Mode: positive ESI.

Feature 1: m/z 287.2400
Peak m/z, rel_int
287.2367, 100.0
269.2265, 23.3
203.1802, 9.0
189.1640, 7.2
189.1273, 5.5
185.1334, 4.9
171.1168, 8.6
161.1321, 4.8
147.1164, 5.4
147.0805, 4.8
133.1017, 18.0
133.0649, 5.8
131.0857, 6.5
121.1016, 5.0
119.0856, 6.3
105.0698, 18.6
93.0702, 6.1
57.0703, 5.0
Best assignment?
Ion formula probably C20H31O+. Retention 5.9 min.
Peak assignments: 287.2367: C20H31O+ (precursor) | 269.2265: C20H29+ (H2O lost) | 203.1802: C15H23+ (C5H8O lost) | 189.1640: C14H21+ (C6H10O lost) | 189.1273: C13H17O+ (C7H14 lost) | 185.1334: C14H17+ | 171.1168: C13H15+ | 161.1321: C12H17+ | 147.1164: C11H15+ | 147.0805: C10H11O+ | 133.1017: C10H13+ | 133.0649: C9H9O+ | 131.0857: C10H11+ | 121.1016: C9H13+ | 119.0856: C9H11+ | 105.0698: C8H9+ | 93.0702: C7H9+ | 57.0703: C4H9+

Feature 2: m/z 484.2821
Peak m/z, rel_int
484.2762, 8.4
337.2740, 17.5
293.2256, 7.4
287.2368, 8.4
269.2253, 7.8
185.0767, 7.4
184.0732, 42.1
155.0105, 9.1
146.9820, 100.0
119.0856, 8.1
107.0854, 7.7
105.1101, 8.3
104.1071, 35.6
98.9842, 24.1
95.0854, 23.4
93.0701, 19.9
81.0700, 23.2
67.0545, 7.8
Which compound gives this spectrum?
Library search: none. No confident formula. Fragments with one fitting formula: 119.0856 C9H11+, 107.0854 C8H11+, 104.1071 C5H14NO+, 95.0854 C7H11+, 93.0701 C7H9+, 81.0700 C6H9+, 67.0545 C5H7+. Often a marker: 104.1071 (choline); isomers are possible. Retention 5.9 min.

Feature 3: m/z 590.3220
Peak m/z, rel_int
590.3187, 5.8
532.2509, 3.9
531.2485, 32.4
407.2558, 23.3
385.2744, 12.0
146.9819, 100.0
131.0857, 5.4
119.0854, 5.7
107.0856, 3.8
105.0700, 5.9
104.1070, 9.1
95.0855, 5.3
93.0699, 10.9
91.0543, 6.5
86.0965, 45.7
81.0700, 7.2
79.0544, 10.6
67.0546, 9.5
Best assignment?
Tentatively the lipid LPC 22:6 (C30H50NO7P, [M+Na]+). Retention 6.0 min.
Peak assignments: 590.3187: C30H50NNaO7P+ (precursor) | 531.2485: C27H41NaO7P+ (C3H9N lost) | 385.2744: C25H37O3+ | 146.9819: C2H5NaO4P+ | 131.0857: C10H11+ | 119.0854: C9H11+ | 105.0700: C8H9+ | 104.1070: C5H14NO+ | 95.0855: C7H11+ | 93.0699: C7H9+ | 91.0543: C7H7+ | 86.0965: C5H12N+ | 81.0700: C6H9+ | 79.0544: C6H7+ | 67.0546: C5H7+

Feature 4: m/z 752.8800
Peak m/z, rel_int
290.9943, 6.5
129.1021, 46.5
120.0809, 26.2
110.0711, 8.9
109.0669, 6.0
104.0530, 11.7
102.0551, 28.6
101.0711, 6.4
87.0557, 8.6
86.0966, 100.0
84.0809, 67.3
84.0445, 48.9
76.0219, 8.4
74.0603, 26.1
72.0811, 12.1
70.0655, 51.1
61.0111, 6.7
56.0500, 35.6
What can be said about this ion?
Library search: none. No confident formula. Fragments with one fitting formula: 120.0809 C8H10N+, 110.0711 C5H8N3+, 102.0551 C4H8NO2+, 101.0711 C4H9N2O+, 87.0557 C3H7N2O+, 86.0966 C5H12N+, 84.0809 C5H10N+, 84.0445 C4H6NO+, 74.0603 C3H8NO+, 72.0811 C4H10N+, 70.0655 C4H8N+, 56.0500 C3H6N+. Often a marker: 120.0809 (phenylalanine immonium), 86.0966 (leucine or isoleucine immonium), 84.0809 (lysine or pipecolate immonium); isomers are possible. Retention 6.0 min.

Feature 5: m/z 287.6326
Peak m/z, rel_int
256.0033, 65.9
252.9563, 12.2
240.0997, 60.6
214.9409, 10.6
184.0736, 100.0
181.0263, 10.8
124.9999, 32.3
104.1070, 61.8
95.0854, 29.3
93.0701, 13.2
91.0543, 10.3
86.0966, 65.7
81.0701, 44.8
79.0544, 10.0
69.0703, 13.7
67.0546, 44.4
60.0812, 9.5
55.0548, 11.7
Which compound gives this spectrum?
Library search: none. No confident formula. Fragments with one fitting formula: 86.0966 C5H12N+, 81.0701 C6H9+, 79.0544 C6H7+, 69.0703 C5H9+, 67.0546 C5H7+, 60.0812 C3H10N+, 55.0548 C4H7+. Retention 6.0 min.

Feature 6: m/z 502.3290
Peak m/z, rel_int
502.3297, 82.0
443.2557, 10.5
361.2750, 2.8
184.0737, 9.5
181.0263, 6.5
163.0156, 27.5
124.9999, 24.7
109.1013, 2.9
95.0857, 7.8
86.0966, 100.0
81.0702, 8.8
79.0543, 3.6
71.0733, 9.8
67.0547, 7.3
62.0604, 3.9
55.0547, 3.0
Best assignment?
Likely formula C26H48NO6P ([M+H]+, ion C26H49NO6P+). Retention 6.1 min.
Peak assignments: 502.3297: C26H49NO6P+ (precursor) | 443.2557: C23H40O6P+ (C3H9N lost) | 184.0737: C5H15NO4P+ | 181.0263: C5H10O5P+ | 163.0156: C5H8O4P+ | 124.9999: C2H6O4P+ | 95.0857: C7H11+ | 86.0966: C5H12N+ | 81.0702: C6H9+ | 67.0547: C5H7+

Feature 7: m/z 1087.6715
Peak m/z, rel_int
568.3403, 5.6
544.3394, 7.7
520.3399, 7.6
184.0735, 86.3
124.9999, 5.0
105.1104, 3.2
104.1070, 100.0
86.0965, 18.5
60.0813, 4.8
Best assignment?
Ion formula probably C56H101N2O14P2+. Retention 6.1 min.
Peak assignments: 184.0735: C5H15NO4P+ | 124.9999: C2H6O4P+ | 104.1070: C5H14NO+ | 86.0965: C5H12N+ | 60.0813: C3H10N+

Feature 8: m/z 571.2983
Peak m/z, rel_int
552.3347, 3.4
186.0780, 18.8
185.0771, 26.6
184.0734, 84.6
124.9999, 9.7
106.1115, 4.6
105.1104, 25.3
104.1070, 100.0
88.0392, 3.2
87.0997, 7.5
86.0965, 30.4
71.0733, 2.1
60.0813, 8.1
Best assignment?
Ion formula probably C24H48N2O11P+. Retention 6.1 min.
Peak assignments: 184.0734: C5H15NO4P+ | 124.9999: C2H6O4P+ | 104.1070: C5H14NO+ | 86.0965: C5H12N+ | 60.0813: C3H10N+

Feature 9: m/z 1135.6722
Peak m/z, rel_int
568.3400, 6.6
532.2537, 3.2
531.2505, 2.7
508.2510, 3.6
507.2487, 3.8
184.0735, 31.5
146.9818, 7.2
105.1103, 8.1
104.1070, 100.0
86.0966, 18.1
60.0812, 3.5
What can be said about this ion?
Likely the lipid LPC 22:6 (C30H50NO7P, [2M+H]+). Another ion of the same compound would help confirm this. Retention 6.1 min.
Peak assignments: 184.0735: C5H15NO4P+ | 104.1070: C5H14NO+ | 86.0966: C5H12N+

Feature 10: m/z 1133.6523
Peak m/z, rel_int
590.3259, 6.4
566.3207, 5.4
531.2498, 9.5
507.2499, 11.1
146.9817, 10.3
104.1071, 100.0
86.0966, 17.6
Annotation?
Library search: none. No confident formula. Fragments with one fitting formula: 104.1071 C5H14NO+, 86.0966 C5H12N+. Often a marker: 104.1071 (choline), 86.0966 (leucine or isoleucine immonium); isomers are possible. Retention 6.1 min.

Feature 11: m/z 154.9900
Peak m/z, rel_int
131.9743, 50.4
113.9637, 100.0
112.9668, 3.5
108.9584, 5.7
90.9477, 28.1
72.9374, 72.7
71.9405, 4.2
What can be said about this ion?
Reads as inorganic or metal-containing ion. Retention 6.1 min.

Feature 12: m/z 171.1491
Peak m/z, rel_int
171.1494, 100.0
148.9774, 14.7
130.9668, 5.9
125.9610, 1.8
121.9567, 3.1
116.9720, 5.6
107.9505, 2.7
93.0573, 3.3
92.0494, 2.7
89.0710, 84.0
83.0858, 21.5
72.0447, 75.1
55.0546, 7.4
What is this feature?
Tentatively 3-Cyclohexyl-1,1-dimethylurea, CN(C)C(=O)NC1CCCCC1 (C9H18N2O, [M+H]+). Retention 6.1 min.
Ranked candidates for C9H18N2O [M+H]+: 3-Cyclohexyl-1,1-dimethylurea, CN(C)C(=O)NC1CCCCC1 58% | other 42%
Peak assignments: 171.1494: C9H19N2O+ (precursor) | 89.0710: C3H9N2O+ (C6H10 lost) | 83.0858: C6H11+ (C3H8N2O lost) | 72.0447: C3H6NO+ (C6H13N lost) | 55.0546: C4H7+

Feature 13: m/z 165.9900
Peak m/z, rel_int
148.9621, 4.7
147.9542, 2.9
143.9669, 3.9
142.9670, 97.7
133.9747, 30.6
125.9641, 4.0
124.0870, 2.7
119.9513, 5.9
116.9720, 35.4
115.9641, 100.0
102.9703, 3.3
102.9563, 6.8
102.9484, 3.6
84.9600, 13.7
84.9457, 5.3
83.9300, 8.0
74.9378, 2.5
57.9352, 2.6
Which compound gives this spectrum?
Reads as inorganic or metal-containing ion. Retention 6.1 min.

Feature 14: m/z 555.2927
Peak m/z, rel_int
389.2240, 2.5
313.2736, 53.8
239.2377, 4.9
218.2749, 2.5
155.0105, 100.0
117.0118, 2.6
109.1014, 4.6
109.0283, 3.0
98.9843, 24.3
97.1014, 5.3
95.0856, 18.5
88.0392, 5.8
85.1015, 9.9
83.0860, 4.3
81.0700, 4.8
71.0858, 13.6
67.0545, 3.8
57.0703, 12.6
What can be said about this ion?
Tentatively the lipid LPI 16:0 (C25H49O12P, [M+H-H2O]+). Retention 6.1 min.
Peak assignments: 313.2736: C19H37O3+ | 239.2377: C16H31O+ | 155.0105: C3H8O5P+ | 109.1014: C8H13+ | 98.9843: H4O4P+ | 97.1014: C7H13+ | 95.0856: C7H11+ | 85.1015: C6H13+ | 83.0860: C6H11+ | 81.0700: C6H9+ | 71.0858: C5H11+ | 57.0703: C4H9+

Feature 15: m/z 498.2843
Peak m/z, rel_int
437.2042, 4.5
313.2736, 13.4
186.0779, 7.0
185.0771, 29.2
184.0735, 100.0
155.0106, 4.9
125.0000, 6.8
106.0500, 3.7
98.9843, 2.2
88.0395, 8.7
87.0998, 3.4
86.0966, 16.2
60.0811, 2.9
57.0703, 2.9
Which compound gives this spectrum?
Tentatively the lipid LPS 16:0 (C22H44NO9P, [M+H]+). Retention 6.1 min.
Peak assignments: 313.2736: C19H37O3+ | 184.0735: C5H15NO4P+ | 155.0106: C3H8O5P+ | 125.0000: C2H6O4P+ | 88.0395: C3H6NO2+ | 86.0966: C5H12N+

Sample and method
Sample origin: Mus musculus
MS platform: Q Exactive
Extract: methanol-water (1:1)
Method: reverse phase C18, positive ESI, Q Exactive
Data set: ABX 3D Mouse Plates 1-16
Repository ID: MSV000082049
